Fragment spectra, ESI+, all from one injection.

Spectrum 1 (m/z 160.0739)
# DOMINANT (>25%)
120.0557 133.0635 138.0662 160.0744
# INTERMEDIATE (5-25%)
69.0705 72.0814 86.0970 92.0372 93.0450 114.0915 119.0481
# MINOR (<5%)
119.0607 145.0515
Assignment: Losses from the precursor: HCN to 133.0635. By mass alone: 120.0557 C6H6N3+, 93.0450 C5H5N2+, 72.0814 C4H10N+, 69.0705 C5H9+. Retention 323 s.

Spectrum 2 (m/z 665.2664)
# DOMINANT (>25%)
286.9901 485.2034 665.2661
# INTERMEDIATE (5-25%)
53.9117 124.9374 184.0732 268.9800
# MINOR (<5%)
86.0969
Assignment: Candidate ion formulas, none certain: C33H42N2NaO11+, score 0.24; C30H46KN2O12+, score 0.14. Retention 336 s.

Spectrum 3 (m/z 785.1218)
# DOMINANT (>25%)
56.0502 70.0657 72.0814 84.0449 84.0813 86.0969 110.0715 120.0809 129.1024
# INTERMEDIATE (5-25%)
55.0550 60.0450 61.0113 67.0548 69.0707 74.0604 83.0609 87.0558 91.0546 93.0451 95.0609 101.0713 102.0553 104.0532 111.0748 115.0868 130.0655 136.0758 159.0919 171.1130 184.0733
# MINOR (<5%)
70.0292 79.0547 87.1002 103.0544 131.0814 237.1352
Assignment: By mass alone: 159.0919 C10H11N2+, 130.0655 C9H8N+, 120.0809 C8H10N+, 115.0868 C5H11N2O+, 110.0715 C5H8N3+, 102.0553 C4H8NO2+, 101.0713 C4H9N2O+, 95.0609 C5H7N2+, 93.0451 C5H5N2+, 91.0546 C7H7+, 87.0558 C3H7N2O+, 86.0969 C5H12N+, 84.0813 C5H10N+, 84.0449 C4H6NO+, 83.0609 C4H7N2+, 74.0604 C3H8NO+, 72.0814 C4H10N+, 70.0657 C4H8N+, 69.0707 C5H9+, 67.0548 C5H7+, 60.0450 C2H6NO+, 56.0502 C3H6N+, 55.0550 C4H7+. Retention 346 s.

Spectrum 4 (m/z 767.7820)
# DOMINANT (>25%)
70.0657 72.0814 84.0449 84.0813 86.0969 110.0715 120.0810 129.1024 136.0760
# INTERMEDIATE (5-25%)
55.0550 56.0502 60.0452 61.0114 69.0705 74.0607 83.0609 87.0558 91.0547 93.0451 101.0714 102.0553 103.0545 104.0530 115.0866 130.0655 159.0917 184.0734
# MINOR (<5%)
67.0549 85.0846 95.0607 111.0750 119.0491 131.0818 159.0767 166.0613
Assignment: By mass alone: 159.0917 C10H11N2+, 130.0655 C9H8N+, 120.0810 C8H10N+, 115.0866 C5H11N2O+, 110.0715 C5H8N3+, 103.0545 C8H7+, 102.0553 C4H8NO2+, 101.0714 C4H9N2O+, 93.0451 C5H5N2+, 91.0547 C7H7+, 87.0558 C3H7N2O+, 86.0969 C5H12N+, 84.0813 C5H10N+, 84.0449 C4H6NO+, 83.0609 C4H7N2+, 74.0607 C3H8NO+, 72.0814 C4H10N+, 70.0657 C4H8N+, 69.0705 C5H9+, 60.0452 C2H6NO+, 56.0502 C3H6N+, 55.0550 C4H7+. Retention 347 s.

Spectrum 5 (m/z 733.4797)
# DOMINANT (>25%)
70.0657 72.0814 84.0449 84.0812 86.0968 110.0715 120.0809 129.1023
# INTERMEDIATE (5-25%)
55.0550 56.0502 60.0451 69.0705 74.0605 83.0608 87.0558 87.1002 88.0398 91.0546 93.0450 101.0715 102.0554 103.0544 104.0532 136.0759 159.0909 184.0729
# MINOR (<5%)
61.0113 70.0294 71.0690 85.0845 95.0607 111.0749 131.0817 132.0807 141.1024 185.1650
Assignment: By mass alone: 120.0809 C8H10N+, 110.0715 C5H8N3+, 103.0544 C8H7+, 102.0554 C4H8NO2+, 101.0715 C4H9N2O+, 93.0450 C5H5N2+, 91.0546 C7H7+, 88.0398 C3H6NO2+, 87.0558 C3H7N2O+, 86.0968 C5H12N+, 84.0812 C5H10N+, 84.0449 C4H6NO+, 83.0608 C4H7N2+, 74.0605 C3H8NO+, 72.0814 C4H10N+, 70.0657 C4H8N+, 69.0705 C5H9+, 60.0451 C2H6NO+, 56.0502 C3H6N+, 55.0550 C4H7+. Retention 347 s.

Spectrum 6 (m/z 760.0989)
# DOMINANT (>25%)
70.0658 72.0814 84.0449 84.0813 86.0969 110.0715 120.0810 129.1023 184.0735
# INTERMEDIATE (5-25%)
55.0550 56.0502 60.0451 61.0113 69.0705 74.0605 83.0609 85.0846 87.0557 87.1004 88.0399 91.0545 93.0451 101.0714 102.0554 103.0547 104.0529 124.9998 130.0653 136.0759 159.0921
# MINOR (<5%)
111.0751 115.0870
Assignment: By mass alone: 159.0921 C10H11N2+, 130.0653 C9H8N+, 120.0810 C8H10N+, 110.0715 C5H8N3+, 103.0547 C8H7+, 102.0554 C4H8NO2+, 101.0714 C4H9N2O+, 93.0451 C5H5N2+, 91.0545 C7H7+, 88.0399 C3H6NO2+, 87.0557 C3H7N2O+, 86.0969 C5H12N+, 84.0813 C5H10N+, 84.0449 C4H6NO+, 83.0609 C4H7N2+, 74.0605 C3H8NO+, 72.0814 C4H10N+, 70.0658 C4H8N+, 69.0705 C5H9+, 60.0451 C2H6NO+, 56.0502 C3H6N+, 55.0550 C4H7+. Retention 350 s.

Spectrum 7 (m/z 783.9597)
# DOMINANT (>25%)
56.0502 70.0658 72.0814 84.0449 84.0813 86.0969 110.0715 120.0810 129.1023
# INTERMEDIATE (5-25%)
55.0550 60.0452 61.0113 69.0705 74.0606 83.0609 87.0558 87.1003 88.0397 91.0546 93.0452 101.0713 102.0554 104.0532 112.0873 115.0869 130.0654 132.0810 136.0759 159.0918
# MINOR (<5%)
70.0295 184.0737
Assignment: By mass alone: 159.0918 C10H11N2+, 132.0810 C9H10N+, 130.0654 C9H8N+, 120.0810 C8H10N+, 115.0869 C5H11N2O+, 110.0715 C5H8N3+, 102.0554 C4H8NO2+, 101.0713 C4H9N2O+, 93.0452 C5H5N2+, 91.0546 C7H7+, 88.0397 C3H6NO2+, 87.0558 C3H7N2O+, 86.0969 C5H12N+, 84.0813 C5H10N+, 84.0449 C4H6NO+, 83.0609 C4H7N2+, 74.0606 C3H8NO+, 72.0814 C4H10N+, 70.0658 C4H8N+, 69.0705 C5H9+, 60.0452 C2H6NO+, 56.0502 C3H6N+, 55.0550 C4H7+. Retention 355 s.

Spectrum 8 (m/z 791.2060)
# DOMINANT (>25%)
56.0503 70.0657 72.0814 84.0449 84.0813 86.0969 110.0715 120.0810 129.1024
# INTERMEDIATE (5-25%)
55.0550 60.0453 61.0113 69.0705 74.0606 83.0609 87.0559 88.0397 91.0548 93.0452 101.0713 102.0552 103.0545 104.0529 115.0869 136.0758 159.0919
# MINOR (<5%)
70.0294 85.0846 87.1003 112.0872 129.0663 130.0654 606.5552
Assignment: By mass alone: 159.0919 C10H11N2+, 120.0810 C8H10N+, 115.0869 C5H11N2O+, 110.0715 C5H8N3+, 103.0545 C8H7+, 102.0552 C4H8NO2+, 101.0713 C4H9N2O+, 93.0452 C5H5N2+, 91.0548 C7H7+, 88.0397 C3H6NO2+, 87.0559 C3H7N2O+, 86.0969 C5H12N+, 84.0813 C5H10N+, 84.0449 C4H6NO+, 83.0609 C4H7N2+, 74.0606 C3H8NO+, 72.0814 C4H10N+, 70.0657 C4H8N+, 69.0705 C5H9+, 60.0453 C2H6NO+, 56.0503 C3H6N+, 55.0550 C4H7+. Retention 358 s.

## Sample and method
Mass spectrometer: Q Exactive Plus
Sample: run type: blank; method: C8 column, positive mode, Q Exactive Plus
Study: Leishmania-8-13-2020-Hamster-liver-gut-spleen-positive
